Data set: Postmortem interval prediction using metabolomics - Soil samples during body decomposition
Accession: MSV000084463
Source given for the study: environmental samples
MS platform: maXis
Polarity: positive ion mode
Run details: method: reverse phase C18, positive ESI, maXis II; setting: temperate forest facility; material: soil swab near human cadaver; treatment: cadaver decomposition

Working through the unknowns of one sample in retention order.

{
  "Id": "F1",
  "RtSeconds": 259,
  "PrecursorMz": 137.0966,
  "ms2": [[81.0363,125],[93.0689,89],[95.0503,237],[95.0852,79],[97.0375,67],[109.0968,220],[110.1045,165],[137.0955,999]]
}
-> Ion formula C9H13O+; adduct and structure open. This scan alone may not settle the call.

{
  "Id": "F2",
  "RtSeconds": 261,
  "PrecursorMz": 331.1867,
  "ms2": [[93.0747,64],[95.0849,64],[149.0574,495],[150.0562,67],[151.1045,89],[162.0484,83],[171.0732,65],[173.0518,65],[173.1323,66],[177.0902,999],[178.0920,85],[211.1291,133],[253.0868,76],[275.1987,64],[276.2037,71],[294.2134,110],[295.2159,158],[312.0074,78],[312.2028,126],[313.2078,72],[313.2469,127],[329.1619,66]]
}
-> Best ion formula, uncertain: C18H28NaO4+.
Fragment ions: 211.1291 C10H20NaO3+; 173.1323 C13H17+; 149.0574 C7H10NaO2+

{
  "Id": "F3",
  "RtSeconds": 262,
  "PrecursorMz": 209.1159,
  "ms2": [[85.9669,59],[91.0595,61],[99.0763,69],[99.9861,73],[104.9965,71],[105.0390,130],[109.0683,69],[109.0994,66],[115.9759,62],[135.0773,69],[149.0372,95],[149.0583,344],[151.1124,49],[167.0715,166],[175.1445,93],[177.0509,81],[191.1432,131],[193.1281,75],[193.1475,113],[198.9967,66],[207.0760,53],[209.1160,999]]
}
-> Best ion formula, uncertain: C12H17O3+.

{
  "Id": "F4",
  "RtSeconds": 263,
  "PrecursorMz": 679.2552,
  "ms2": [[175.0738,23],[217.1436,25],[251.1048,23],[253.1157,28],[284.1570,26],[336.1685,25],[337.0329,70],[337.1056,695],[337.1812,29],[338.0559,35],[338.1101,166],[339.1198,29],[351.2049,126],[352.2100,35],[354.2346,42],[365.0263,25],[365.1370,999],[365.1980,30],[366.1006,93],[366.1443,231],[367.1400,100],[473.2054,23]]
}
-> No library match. Candidate ion formulas, none certain: C33H43O15+ 0.35.

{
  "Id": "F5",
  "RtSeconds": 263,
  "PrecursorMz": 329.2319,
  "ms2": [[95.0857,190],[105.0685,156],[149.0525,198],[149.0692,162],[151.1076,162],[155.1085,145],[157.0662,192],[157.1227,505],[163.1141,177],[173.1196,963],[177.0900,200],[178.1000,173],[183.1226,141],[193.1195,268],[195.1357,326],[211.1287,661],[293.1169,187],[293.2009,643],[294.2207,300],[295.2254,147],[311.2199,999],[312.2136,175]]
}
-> Best ion formula, uncertain: C18H33O5+. This scan alone may not settle the call. Much of the strong signal is not assigned to this ion.

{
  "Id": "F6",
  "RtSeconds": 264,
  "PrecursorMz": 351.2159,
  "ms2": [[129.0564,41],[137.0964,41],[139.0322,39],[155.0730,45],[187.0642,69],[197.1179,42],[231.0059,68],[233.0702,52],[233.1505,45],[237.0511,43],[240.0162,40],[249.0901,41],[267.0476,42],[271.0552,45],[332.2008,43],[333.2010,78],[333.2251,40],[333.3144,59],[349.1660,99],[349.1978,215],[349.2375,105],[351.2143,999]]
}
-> Ion formula C18H32NaO5+; adduct and structure open. Another ion of the same compound would help confirm this.

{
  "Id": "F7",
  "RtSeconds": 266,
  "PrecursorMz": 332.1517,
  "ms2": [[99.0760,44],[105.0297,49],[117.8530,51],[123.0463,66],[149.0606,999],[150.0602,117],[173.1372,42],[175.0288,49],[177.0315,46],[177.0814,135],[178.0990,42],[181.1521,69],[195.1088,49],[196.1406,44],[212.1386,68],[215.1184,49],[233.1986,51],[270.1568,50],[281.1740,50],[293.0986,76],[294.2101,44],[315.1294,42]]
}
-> Best ion formula, uncertain: C18H22NO5+. This scan alone may not settle the call.
Fragment ions: 149.0606 C9H9O2+

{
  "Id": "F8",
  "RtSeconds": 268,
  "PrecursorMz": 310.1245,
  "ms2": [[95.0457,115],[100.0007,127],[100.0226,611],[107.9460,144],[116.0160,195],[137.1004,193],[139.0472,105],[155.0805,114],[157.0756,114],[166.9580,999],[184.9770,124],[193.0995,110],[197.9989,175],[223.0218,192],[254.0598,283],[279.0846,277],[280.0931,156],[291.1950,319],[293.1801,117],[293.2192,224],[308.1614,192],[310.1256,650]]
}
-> Likely formula C12H24NO4PS ([M+H]+, ion C12H25NO4PS+). This scan alone may not settle the call.
Fragment ions: 310.1256 C12H25NO4PS+ (precursor); 279.0846 C11H20O4PS+; 254.0598 C8H17NO4PS+; 197.9989 C4H9NO4PS+; 193.0995 C8H18O3P+; 166.9580 C3H4O4PS+; 116.0160 C4H6NOS+; 100.0226 C4H6NS+

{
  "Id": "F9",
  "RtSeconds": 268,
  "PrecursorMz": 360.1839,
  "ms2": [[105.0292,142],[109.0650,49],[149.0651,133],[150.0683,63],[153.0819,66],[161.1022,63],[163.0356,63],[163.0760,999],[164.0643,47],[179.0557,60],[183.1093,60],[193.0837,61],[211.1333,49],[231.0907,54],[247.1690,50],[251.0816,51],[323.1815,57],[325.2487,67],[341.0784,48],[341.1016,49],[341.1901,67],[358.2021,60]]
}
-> Best ion formula, uncertain: C20H26NO5+. This scan alone may not settle the call.
Fragment ions: 247.1690 C16H23O2+; 211.1333 C12H19O3+; 193.0837 C11H13O3+; 163.0760 C10H11O2+; 109.0650 C7H9O+

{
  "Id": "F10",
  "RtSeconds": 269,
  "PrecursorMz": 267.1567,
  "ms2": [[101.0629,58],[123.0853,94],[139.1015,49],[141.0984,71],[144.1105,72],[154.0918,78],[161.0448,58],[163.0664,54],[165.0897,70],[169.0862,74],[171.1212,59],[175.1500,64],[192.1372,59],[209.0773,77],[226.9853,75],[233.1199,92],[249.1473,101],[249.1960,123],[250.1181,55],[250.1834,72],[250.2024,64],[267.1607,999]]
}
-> Best ion formula, uncertain: C15H23O4+. This scan alone may not settle the call.

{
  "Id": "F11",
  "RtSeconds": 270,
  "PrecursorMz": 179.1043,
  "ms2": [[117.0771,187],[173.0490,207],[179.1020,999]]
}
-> Best ion formula, uncertain: C9H16NaO2+. Another ion of the same compound would help confirm this.

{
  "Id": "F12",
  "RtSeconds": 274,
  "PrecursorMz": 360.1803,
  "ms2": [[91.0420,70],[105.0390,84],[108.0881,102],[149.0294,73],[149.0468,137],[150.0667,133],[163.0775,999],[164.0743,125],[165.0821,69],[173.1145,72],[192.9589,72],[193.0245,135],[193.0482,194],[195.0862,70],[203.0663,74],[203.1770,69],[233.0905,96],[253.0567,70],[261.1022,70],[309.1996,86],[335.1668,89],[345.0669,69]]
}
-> Ion formula C20H26NO5+; adduct and structure open. This scan alone may not settle the call. Much of the strong signal is not assigned to this ion.

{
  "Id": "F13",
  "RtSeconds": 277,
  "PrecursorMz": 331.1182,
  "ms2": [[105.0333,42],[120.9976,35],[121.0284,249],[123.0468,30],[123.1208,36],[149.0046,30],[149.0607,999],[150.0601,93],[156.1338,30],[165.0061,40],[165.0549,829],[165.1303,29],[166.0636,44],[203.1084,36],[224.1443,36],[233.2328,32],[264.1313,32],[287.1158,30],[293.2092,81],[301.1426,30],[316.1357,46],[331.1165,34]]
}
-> Likely formula C18H18O6 ([M+H]+, ion C18H19O6+). This scan alone may not settle the call.
Fragment ions: 331.1165 C18H19O6+ (precursor); 165.0549 C9H9O3+; 149.0607 C9H9O2+; 121.0284 C7H5O2+; 105.0333 C7H5O+
Candidates for C18H18O6 [M+H]+, with the chance of each: O=C(OCCOCCOC(=O)c1ccc(O)cc1)c1ccccc1 (in silico): 0.15; O=C(OCCOCCOC(=O)c1ccccc1O)c1ccccc1 (in silico): 0.06; other: 0.79

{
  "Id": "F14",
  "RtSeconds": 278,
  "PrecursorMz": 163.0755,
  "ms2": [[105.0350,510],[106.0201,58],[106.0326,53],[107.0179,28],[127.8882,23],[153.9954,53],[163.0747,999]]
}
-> Best ion formula, uncertain: C10H11O2+.
Fragment ions: 163.0747 C10H11O2+ (precursor); 105.0350 C7H5O+
Candidates for C10H10O2 [M+H]+, with the chance of each: Allyl benzoate, C=CCOC(=O)c1ccccc1: 0.35; Benzoylacetone, CC(=O)CC(=O)c1ccccc1: 0.06; 1-(7-methoxycyclohepta-1,3,4,6-tetraen-1-yl)ethanone, COC1=CC=C=CC=C1C(C)=O: 0.03; other: 0.56

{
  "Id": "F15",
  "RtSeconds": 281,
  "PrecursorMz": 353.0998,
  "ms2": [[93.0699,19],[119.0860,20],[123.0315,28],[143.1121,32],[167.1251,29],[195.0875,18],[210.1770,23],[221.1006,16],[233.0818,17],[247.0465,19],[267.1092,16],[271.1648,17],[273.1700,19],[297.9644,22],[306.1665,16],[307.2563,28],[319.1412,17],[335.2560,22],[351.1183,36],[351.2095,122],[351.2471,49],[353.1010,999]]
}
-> Ion formula C18H18NaO6+; adduct and structure open. Another ion of the same compound would help confirm this.

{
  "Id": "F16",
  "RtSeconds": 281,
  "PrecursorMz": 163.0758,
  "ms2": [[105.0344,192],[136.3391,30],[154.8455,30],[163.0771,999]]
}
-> Ion formula C10H11O2+; adduct and structure open. This scan alone may not settle the call.
Fragment ions: 163.0771 C10H11O2+ (precursor); 105.0344 C7H5O+
Candidates, with the chance of each: Allyl benzoate, C=CCOC(=O)c1ccccc1 as [M+H]+: 0.16; Benzoylacetone, CC(=O)CC(=O)c1ccccc1 as [M+H]+: 0.14; 3-hydroxypropyl benzoate, O=C(OCCCO)c1ccccc1 as [M+H-H2O]+: 0.04; other: 0.66

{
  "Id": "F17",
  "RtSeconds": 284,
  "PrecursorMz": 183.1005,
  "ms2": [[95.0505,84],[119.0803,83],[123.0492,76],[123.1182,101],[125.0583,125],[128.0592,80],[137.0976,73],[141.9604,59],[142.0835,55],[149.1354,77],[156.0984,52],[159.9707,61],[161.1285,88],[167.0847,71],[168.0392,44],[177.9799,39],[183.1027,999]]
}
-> Likely formula C10H14O3 ([M+H]+, ion C10H15O3+).

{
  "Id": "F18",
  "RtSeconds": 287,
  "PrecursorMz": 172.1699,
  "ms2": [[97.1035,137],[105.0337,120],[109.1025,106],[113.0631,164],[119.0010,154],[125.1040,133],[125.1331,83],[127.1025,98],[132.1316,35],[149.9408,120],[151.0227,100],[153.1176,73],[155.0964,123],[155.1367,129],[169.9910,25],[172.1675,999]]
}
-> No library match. No formula scored well. By mass alone: 125.1331 C9H17+.

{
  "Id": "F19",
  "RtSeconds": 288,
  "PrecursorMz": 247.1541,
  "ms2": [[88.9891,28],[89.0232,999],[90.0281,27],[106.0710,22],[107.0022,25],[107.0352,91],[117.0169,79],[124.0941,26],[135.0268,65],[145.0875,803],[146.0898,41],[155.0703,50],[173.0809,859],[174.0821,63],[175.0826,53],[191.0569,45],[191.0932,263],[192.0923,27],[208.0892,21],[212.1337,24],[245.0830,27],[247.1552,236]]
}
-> Likely dibutyl (s)-malate, CCCCOC(=O)CC(O)C(=O)OCCCC (C12H22O5, [M+H]+).
Fragment ions: 247.1552 C12H23O5+ (precursor); 191.0932 C8H15O5+; 173.0809 C8H13O4+; 145.0875 C7H13O3+; 117.0169 C4H5O4+; 107.0352 C3H7O4+; 89.0232 C3H5O3+
Candidates for C12H22O5 [M+H]+, with the chance of each: dibutyl (s)-malate, CCCCOC(=O)CC(O)C(=O)OCCCC: 0.73; other: 0.27

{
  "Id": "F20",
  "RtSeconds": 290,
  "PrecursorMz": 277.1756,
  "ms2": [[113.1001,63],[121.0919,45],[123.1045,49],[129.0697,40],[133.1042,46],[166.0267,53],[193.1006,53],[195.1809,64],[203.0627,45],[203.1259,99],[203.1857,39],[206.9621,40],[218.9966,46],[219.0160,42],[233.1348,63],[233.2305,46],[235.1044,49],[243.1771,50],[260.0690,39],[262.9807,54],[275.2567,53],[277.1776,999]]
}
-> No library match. No formula scored well.

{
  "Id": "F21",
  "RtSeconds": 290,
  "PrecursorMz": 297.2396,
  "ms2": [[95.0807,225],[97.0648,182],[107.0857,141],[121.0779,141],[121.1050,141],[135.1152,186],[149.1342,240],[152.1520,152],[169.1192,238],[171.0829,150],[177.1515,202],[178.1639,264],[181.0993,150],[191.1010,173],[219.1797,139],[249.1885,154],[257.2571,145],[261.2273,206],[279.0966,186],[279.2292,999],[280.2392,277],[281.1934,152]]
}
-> Best ion formula, uncertain: C18H33O3+. Much of the strong signal is not assigned to this ion.

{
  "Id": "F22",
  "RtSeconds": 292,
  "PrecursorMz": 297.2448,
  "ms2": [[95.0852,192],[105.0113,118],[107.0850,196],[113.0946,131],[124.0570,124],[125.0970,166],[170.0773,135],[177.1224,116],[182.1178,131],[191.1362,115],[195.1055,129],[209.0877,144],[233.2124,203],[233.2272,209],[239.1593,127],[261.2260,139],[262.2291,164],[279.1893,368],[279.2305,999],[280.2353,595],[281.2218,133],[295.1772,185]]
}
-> Ion formula C18H33O3+; adduct and structure open. This scan alone may not settle the call.
